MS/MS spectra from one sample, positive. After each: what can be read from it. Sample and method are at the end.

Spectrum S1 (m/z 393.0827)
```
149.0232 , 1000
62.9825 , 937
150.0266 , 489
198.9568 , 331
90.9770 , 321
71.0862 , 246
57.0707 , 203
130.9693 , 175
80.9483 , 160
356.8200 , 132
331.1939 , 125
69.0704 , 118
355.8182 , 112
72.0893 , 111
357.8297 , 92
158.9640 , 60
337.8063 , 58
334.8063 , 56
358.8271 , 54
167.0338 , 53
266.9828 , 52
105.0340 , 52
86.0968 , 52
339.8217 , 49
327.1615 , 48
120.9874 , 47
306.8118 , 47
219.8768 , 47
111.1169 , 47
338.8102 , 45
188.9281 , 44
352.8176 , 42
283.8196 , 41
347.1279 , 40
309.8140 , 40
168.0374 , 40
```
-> By mass alone: 86.0968 C5H12N+, 71.0862 C5H11+, 69.0704 C5H9+. tR 75.7 min.

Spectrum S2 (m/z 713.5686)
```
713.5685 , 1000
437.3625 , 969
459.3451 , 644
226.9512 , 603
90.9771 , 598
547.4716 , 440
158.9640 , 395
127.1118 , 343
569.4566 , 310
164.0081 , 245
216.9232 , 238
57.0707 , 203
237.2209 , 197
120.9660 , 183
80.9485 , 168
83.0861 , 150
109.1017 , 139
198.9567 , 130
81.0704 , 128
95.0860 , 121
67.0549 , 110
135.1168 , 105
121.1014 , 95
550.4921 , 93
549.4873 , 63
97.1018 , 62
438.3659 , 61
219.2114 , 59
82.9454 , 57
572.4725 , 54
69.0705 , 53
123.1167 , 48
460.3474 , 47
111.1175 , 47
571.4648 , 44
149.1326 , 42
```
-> Ion formula probably C43H78NaO6+. tR 75.5 min.
Annotated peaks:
- 57.0707 = C4H9+
- 67.0549 = C5H7+
- 69.0705 = C5H9+
- 81.0704 = C6H9+
- 83.0861 = C6H11+
- 95.0860 = C7H11+
- 97.1018 = C7H13+
- 109.1017 = C8H13+
- 111.1175 = C8H15+
- 121.1014 = C9H13+
- 123.1167 = C9H15+
- 127.1118 = C8H15O+
- 135.1168 = C10H15+
- 149.1326 = C11H17+
- 164.0081 = C6H5NaO4+•
- 219.2114 = C16H27+
- 459.3451 = C27H48NaO4+
- 547.4716 = C33H64NaO4+
- 569.4566 = C35H62NaO4+
- 713.5685 = C43H78NaO6+ (precursor)

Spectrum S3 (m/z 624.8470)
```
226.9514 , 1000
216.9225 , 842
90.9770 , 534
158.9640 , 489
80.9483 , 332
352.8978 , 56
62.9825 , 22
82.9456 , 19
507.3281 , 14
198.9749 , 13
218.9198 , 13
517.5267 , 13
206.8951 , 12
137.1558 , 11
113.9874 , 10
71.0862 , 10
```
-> Likely inorganic or metal-containing ion. tR 75.6 min.

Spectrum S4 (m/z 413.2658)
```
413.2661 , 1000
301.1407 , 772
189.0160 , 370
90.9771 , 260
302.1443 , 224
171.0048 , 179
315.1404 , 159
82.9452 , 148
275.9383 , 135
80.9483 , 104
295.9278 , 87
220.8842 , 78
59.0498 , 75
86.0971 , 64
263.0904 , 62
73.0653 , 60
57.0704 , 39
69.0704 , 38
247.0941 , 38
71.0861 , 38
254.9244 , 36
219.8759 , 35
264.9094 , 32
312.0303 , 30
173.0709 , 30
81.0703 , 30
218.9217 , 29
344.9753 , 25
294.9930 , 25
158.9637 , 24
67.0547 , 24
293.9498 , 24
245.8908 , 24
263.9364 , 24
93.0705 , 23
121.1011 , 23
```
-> Composition C24H38NaO4+; not identified further. tR 75.6 min.

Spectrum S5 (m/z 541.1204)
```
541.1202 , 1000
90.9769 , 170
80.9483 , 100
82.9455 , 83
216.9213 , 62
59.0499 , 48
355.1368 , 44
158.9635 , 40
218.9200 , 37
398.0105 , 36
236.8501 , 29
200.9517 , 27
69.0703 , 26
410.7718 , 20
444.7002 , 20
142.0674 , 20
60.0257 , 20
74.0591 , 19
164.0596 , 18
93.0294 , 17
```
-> By mass alone: 69.0703 C5H9+, 59.0499 C3H7O+. tR 75.6 min.

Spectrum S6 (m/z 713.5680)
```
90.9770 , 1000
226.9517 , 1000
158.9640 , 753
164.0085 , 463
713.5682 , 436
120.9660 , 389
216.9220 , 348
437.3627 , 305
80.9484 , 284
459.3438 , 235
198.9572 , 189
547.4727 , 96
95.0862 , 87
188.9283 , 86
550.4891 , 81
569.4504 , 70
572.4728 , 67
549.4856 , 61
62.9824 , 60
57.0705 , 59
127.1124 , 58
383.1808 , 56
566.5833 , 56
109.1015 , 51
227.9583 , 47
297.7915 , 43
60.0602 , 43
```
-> Composition C43H78NaO6+; not identified further. Much of the strong signal is not assigned to this ion. tR 75.7 min.

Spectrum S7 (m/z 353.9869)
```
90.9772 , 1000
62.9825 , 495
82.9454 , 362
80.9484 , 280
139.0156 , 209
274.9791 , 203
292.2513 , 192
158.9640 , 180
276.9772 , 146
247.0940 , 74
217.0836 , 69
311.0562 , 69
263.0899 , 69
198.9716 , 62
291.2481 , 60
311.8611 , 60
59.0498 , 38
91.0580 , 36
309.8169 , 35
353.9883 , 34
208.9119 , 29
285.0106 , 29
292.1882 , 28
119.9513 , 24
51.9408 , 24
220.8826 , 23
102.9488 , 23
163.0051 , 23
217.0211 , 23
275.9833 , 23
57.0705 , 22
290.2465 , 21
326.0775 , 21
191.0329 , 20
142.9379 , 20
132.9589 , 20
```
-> Likely inorganic or metal-containing ion. tR 75.5 min.

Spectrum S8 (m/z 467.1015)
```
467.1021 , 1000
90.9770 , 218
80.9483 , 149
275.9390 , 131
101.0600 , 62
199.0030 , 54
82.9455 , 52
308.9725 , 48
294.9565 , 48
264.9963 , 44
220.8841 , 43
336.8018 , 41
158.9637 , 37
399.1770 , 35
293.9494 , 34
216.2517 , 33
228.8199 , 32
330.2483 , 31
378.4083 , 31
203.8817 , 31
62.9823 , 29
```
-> Likely inorganic or metal-containing ion. tR 75.7 min.

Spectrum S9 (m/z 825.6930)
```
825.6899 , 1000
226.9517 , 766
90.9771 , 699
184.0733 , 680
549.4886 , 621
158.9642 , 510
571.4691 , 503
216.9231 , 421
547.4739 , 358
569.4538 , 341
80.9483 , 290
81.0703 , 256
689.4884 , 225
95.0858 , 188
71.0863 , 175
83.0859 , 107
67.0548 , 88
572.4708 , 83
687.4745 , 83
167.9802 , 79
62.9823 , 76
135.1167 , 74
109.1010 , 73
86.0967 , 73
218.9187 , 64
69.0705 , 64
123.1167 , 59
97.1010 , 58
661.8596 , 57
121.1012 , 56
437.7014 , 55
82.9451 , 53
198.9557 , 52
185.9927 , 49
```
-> By mass alone: 135.1167 C10H15+, 123.1167 C9H15+, 121.1012 C9H13+, 109.1010 C8H13+, 97.1010 C7H13+, 95.0858 C7H11+, 86.0967 C5H12N+, 83.0859 C6H11+, 81.0703 C6H9+, 71.0863 C5H11+, 69.0705 C5H9+, 67.0548 C5H7+. tR 75.5 min.

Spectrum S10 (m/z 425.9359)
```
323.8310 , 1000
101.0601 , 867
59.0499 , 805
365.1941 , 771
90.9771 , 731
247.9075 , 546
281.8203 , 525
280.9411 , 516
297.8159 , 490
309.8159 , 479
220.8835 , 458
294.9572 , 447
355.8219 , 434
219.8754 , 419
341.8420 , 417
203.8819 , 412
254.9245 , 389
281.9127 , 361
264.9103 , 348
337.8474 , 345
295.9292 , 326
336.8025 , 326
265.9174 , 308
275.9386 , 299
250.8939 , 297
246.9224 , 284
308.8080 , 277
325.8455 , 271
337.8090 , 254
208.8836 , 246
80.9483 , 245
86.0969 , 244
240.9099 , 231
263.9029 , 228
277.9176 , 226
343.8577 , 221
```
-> Likely inorganic or metal-containing ion. tR 75.6 min.

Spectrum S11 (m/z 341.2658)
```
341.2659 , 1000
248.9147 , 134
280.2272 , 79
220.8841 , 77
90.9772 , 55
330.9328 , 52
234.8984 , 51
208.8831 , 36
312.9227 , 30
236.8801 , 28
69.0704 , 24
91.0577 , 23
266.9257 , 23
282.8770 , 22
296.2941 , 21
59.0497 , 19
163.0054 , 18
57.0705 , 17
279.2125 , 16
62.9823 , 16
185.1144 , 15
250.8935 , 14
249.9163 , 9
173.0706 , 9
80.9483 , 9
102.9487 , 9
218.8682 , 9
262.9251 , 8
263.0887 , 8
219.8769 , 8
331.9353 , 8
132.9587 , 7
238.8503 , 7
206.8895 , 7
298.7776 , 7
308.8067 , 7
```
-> By mass alone: 69.0704 C5H9+, 59.0497 C3H7O+, 57.0705 C4H9+. tR 75.6 min.

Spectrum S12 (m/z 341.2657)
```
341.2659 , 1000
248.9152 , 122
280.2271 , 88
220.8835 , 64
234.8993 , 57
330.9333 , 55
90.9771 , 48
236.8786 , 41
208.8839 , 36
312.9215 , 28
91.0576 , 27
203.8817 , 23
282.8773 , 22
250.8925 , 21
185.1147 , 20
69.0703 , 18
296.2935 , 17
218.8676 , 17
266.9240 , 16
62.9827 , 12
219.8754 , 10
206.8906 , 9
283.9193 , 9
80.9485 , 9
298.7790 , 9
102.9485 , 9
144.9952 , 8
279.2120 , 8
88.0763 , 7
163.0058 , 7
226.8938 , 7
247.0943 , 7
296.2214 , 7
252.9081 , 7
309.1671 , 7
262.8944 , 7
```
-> By mass alone: 88.0763 C4H10NO+, 69.0703 C5H9+. tR 75.7 min.

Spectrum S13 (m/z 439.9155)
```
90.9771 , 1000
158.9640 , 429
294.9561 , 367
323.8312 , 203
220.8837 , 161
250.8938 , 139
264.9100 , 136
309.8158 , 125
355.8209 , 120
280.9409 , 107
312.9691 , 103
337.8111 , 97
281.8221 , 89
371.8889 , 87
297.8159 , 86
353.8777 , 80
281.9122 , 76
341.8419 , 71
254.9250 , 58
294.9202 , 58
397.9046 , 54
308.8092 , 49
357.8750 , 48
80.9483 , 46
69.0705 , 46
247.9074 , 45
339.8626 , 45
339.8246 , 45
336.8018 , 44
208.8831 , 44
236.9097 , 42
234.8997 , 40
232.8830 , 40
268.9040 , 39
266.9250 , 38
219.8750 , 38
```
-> Likely inorganic or metal-containing ion. tR 75.6 min.

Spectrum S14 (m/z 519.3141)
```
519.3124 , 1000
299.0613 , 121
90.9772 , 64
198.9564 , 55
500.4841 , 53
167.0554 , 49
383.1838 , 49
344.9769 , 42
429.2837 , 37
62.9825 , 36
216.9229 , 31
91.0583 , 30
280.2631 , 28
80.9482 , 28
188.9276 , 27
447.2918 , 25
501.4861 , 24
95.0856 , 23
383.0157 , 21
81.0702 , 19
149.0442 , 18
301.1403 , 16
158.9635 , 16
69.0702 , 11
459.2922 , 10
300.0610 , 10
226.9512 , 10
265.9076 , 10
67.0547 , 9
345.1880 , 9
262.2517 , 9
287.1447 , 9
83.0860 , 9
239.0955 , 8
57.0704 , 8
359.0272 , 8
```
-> By mass alone: 95.0856 C7H11+, 83.0860 C6H11+, 81.0702 C6H9+, 69.0702 C5H9+, 67.0547 C5H7+, 57.0704 C4H9+. tR 75.6 min.

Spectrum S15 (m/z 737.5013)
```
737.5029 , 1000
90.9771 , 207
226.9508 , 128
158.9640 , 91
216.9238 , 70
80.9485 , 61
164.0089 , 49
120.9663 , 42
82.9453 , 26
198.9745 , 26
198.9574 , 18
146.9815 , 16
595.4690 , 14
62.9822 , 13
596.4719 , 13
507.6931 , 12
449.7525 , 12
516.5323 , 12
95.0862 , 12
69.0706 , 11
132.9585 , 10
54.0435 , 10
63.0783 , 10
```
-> By mass alone: 95.0862 C7H11+, 69.0706 C5H9+. tR 75.7 min.

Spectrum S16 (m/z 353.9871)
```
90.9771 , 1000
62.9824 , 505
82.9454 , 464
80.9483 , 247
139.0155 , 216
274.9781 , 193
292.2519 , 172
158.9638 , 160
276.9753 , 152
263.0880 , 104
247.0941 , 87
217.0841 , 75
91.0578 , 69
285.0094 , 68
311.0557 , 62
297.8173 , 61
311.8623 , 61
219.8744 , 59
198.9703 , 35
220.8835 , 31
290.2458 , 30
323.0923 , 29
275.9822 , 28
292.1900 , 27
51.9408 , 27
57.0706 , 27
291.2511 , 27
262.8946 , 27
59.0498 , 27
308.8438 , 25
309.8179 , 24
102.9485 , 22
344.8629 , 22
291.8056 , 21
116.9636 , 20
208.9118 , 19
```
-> Likely inorganic or metal-containing ion. tR 75.6 min.

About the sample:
Source: Bathymodiolus gladius
Acquired on: Q Exactive
Preparation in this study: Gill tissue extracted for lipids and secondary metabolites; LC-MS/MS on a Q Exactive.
Material: gill tissue
Dataset: Bathymodiolus comp
